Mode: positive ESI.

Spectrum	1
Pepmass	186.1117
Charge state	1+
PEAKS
  82.065 <21> <C5H8N+>
  94.065 <6> <C6H8N+ (C3H8O3 lost)>
  95.085 <7> <C7H11+ (C2H5NO3 lost)>
  123.116 <7>
  130.159 <9>
  153.967 <7>
  158.081 <8> <C7H12NO3+ (C2H4 lost)>
  168.138 <8>
  186.112 <1000> <C9H16NO3+ precursor>
END
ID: Likely formula C9H15NO3 ([M+H]+, ion C9H16NO3+). (p = 0.73). It comes off at 781 s.
Chance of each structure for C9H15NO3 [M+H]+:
  0.06 Ecgonine, CN1C2CCC1C(C(=O)O)C(O)C2
  0.04 C[N+]1([O-])C2CCC(C(=O)O)C1CC2 (in silico)
  0.90 not listed

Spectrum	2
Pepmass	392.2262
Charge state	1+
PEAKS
  81.070 <56> <C6H9+>
  89.060 <827> <C4H9O2+>
  109.065 <55> <C7H9O+>
  133.086 <396> <C6H13O3+>
  137.059 <1000> <C8H9O2+>
  149.023 <127> <C8H5O3+>
  150.027 <52>
  163.075 <58> <C10H11O2+>
  177.112 <52> <C8H17O4+>
  181.086 <571> <C10H13O3+>
  184.230 <28>
  196.063 <227>
  197.067 <200> <C9H11NO4+•>
  210.218 <26>
  210.228 <51>
  218.046 <34>
  225.112 <69>
  272.764 <28>
END
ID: Tentatively OCCOCCOCCOCCOCCOCCOc1ccc(O)cc1 or a related isomer (C18H30O8, [M+NH4]+). (p = 0.51). It comes off at 804 s.
Chance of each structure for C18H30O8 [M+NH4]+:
  0.31 OCCOCCOCCOCCOCCOCCOc1ccc(O)cc1
  0.03 OCCOCCOCCOCCOCCOCCOc1ccccc1O (in silico)
  0.66 not listed

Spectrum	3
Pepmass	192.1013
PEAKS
  115.979 <5>
  119.049 <55> <C8H7O+ (C3H7NO lost)>
  120.055 <8>
  131.974 <16>
  136.076 <8> <C8H10NO+ (C3H4O lost)>
  145.966 <13>
  148.075 <55> <C9H10NO+ (C2H4O lost)>
  149.985 <11>
  150.091 <9> <C9H12NO+ (C2H2O lost)>
  159.969 <6>
  160.060 <6>
  162.135 <6>
  163.977 <19>
  164.107 <14> <C10H14NO+ (CO lost)>
  174.091 <27> <C11H12NO+ (H2O lost)>
  174.099 <8>
  177.956 <6>
  192.102 <1000> <C11H14NO2+ precursor>
END
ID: Composition C11H14NO2+; not identified further. A better scan would help confirm this. (p = 0.95). It comes off at 807 s.

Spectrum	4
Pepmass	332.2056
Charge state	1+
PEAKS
  76.905 <66>
  89.060 <193> <C4H9O2+>
  121.065 <394> <C8H9O+>
  133.086 <469> <C6H13O3+>
  137.060 <82> <C8H9O2+>
  147.080 <390> <C10H11O+>
  165.091 <439> <C10H13O2+>
  191.106 <296>
  209.117 <374>
  209.127 <132>
  209.138 <145> <C9H21O5+>
  223.852 <65>
  253.143 <1000> <C14H21O4+ (C2H9NO2 lost)>
  271.988 <76>
  274.004 <83>
  281.003 <63>
  303.760 <63>
  314.177 <87>
END
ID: Tentative composition C16H30NO6+. (p = 0.79). It comes off at 841 s.

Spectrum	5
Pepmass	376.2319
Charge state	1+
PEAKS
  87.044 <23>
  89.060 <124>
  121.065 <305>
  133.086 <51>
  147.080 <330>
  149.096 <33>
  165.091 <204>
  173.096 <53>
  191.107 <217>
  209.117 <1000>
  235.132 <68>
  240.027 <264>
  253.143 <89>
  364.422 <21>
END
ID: Low-mass fragments fit 133.086 C6H13O3+, 121.065 C8H9O+, 89.060 C4H9O2+. Tentative formulas, best first: C18H34NO7+, score 0.10. It comes off at 855 s.

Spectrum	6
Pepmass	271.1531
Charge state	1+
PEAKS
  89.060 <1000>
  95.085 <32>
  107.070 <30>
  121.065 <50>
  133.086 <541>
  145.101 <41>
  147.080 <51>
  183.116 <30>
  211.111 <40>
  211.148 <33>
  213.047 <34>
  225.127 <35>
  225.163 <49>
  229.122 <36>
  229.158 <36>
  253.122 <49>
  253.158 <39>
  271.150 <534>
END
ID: Low-mass fragments fit 133.086 C6H13O3+, 121.065 C8H9O+, 89.060 C4H9O2+. Tentative formulas, best first: C14H23O5+, score 0.35. It comes off at 861 s.

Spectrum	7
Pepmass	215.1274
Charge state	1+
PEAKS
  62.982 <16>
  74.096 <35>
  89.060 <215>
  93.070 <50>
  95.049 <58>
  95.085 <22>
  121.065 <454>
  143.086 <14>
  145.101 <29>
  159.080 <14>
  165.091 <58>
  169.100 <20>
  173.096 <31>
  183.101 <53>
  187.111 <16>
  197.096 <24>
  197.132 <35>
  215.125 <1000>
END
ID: Losses from the precursor: CH4O to 183.101. Low-mass fragments fit 95.049 C6H7O+, 93.070 C7H9+, 89.060 C4H9O2+, 74.096 C4H12N+. Tentative formulas, best first: C11H19O4+, score 0.41. It comes off at 863 s.

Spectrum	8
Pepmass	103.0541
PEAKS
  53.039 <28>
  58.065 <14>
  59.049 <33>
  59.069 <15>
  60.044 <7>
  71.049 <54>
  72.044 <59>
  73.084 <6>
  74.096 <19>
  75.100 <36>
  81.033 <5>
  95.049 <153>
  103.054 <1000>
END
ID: Composition C8H7+; not identified further. Another ion of the same compound would help confirm this. It comes off at 863 s.

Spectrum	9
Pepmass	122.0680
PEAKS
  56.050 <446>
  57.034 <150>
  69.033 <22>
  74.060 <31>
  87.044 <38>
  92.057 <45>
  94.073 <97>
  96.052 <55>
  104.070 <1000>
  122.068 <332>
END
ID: Tentative composition C8H9O+. The selected precursor is its M+1 isotope peak. It comes off at 864 s.

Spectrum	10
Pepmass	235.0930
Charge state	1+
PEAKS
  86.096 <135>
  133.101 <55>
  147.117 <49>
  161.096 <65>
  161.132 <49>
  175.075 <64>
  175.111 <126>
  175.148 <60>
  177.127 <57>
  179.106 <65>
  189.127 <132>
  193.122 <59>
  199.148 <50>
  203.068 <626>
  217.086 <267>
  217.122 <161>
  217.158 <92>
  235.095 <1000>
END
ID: Losses from the precursor: CH4O to 203.068. Low-mass fragments fit 133.101 C10H13+. It comes off at 880 s.

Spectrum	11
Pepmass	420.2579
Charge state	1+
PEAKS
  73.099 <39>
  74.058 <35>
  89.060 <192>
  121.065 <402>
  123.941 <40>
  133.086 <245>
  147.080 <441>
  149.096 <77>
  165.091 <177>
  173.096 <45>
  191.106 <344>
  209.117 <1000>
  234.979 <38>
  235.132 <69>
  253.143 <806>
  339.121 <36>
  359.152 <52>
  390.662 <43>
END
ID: Low-mass fragments fit 149.096 C10H13O+, 133.086 C6H13O3+, 121.065 C8H9O+, 89.060 C4H9O2+. It comes off at 881 s.

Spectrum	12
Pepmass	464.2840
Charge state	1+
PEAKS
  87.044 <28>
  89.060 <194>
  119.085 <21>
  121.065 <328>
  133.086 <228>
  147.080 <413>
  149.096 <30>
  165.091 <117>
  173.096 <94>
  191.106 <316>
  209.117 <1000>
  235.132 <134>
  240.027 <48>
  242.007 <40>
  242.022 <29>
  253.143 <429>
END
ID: Tentative formulas, best first: C22H42NO9+, score 0.71. If right, neutral C22H38O9, [M+NH4]+. If C22H42NO9+: main product ions: 253.143 C14H21O4+, 235.132 C14H19O3+, 209.117 C12H17O3+, 191.106 C12H15O2+, 173.096 C12H13O+, 165.091 C10H13O2+, 147.080 C10H11O+, 133.086 C6H13O3+, 121.065 C8H9O+, 89.060 C4H9O2+. It comes off at 884 s.

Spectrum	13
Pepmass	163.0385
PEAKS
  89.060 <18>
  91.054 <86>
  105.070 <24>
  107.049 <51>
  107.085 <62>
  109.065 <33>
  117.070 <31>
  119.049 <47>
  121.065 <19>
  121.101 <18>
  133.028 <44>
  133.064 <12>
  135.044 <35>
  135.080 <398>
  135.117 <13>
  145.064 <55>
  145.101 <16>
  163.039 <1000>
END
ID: Likely formula C9H6O3 ([M+H]+, ion C9H7O3+). It comes off at 885 s.

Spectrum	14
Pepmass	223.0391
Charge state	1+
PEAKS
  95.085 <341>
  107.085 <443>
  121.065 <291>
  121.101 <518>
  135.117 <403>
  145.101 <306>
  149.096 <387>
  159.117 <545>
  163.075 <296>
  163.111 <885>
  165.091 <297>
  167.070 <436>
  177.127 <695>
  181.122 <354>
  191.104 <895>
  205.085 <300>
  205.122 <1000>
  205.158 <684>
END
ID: No annotation. It comes off at 886 s.

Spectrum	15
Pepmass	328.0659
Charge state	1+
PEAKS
  57.052 <36>
  88.050 <41>
  91.895 <41>
  98.984 <67>
  125.005 <122> <C6H5OS+>
  141.000 <370> <C6H5O2S+>
  143.016 <67> <C6H7O2S+>
  169.031 <285> <C8H9O2S+>
  187.826 <38>
  209.026 <146> <C10H9O3S+>
  232.993 <234> <C8H9O4S2+ (C6H9N lost)>
  254.051 <45>
  267.993 <490>
  282.008 <149>
  311.040 <1000> <C14H15O4S2+ (NH3 lost)>
  314.014 <67>
END
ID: Tentatively 2-(benzenesulfonyl)ethylsulfonylbenzene, O=S(=O)(CCS(=O)(=O)c1ccccc1)c1ccccc1 (C14H14O4S2, [M+NH4]+). (p = 0.66). It comes off at 887 s.
Chance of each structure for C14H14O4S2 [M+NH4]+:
  0.66 2-(benzenesulfonyl)ethylsulfonylbenzene, O=S(=O)(CCS(=O)(=O)c1ccccc1)c1ccccc1
  0.34 not listed

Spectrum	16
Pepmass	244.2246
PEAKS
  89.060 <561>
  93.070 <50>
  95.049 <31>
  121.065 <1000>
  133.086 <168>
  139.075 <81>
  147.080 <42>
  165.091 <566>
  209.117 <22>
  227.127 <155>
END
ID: No confident match or formula. It comes off at 891 s.

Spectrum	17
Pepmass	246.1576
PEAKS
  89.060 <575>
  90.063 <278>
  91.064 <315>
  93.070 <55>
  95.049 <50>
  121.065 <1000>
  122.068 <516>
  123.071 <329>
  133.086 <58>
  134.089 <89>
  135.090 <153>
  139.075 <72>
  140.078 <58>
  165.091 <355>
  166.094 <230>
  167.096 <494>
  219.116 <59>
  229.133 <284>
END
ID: Low-mass fragments fit 121.065 C8H9O+, 93.070 C7H9+. It comes off at 892 s.

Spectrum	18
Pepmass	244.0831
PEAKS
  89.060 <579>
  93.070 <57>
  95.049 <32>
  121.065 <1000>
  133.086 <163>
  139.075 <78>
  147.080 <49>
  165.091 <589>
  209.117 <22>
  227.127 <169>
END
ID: Low-mass fragments fit 133.086 C6H13O3+, 121.065 C8H9O+, 93.070 C7H9+, 89.060 C4H9O2+. It comes off at 892 s.

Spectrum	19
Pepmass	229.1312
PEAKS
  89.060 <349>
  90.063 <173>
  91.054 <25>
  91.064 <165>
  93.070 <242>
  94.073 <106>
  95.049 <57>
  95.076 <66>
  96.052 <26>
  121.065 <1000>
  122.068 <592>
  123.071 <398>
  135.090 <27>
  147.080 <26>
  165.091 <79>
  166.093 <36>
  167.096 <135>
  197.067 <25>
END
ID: Low-mass fragments fit 121.065 C8H9O+, 95.049 C6H7O+, 93.070 C7H9+. It comes off at 892 s.

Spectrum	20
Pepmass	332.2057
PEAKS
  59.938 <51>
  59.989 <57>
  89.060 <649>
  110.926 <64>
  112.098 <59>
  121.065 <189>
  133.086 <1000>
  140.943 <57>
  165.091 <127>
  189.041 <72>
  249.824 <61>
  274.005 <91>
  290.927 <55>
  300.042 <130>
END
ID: Low-mass fragments fit 133.086 C6H13O3+, 121.065 C8H9O+, 89.060 C4H9O2+. Tentative formulas, best first: C16H30NO6+, score 0.41. It comes off at 893 s.

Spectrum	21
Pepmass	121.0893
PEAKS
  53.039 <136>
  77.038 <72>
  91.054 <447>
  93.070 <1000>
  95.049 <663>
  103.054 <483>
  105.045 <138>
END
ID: Low-mass fragments fit 93.070 C7H9+, 91.054 C7H7+, 77.038 C6H5+, 53.039 C4H5+. It comes off at 893 s.

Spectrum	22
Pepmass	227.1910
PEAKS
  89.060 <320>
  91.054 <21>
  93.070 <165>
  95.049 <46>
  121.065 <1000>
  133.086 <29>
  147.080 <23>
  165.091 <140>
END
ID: No annotation. It comes off at 894 s.

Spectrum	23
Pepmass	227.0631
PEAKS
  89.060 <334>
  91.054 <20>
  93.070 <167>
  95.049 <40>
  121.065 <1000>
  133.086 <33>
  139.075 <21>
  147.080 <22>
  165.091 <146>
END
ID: Low-mass fragments fit 89.060 C4H9O2+. It comes off at 895 s.

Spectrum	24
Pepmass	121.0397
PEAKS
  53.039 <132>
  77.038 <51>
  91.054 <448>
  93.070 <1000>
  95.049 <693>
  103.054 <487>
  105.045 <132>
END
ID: Low-mass fragments fit 105.045 C6H5N2+, 77.038 C6H5+, 53.039 C4H5+. It comes off at 895 s.

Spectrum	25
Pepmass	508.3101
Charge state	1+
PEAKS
  87.044 <54> <C4H7O2+>
  89.060 <199> <C4H9O2+>
  121.065 <400> <C8H9O+>
  133.086 <237> <C6H13O3+>
  145.065 <26>
  147.080 <513> <C10H11O+>
  149.096 <53> <C10H13O+>
  165.091 <176> <C10H13O2+>
  173.096 <116> <C12H13O+>
  191.106 <323> <C12H15O2+>
  193.122 <35>
  209.117 <1000> <C12H17O3+>
  217.122 <22>
  235.132 <165> <C14H19O3+>
  253.143 <436> <C14H21O4+>
END
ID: Tentative composition C24H46NO10+. (p = 0.61). It comes off at 896 s.

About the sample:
Acquired on: Q Exactive HF
Run details: setting: river, Luxembourg monitoring; method: LC-HRMS Q Exactive HF, positive mode; material: river surface water; extract: solid-phase extraction (HLB disk), acetonitrile/water 10:90
Project: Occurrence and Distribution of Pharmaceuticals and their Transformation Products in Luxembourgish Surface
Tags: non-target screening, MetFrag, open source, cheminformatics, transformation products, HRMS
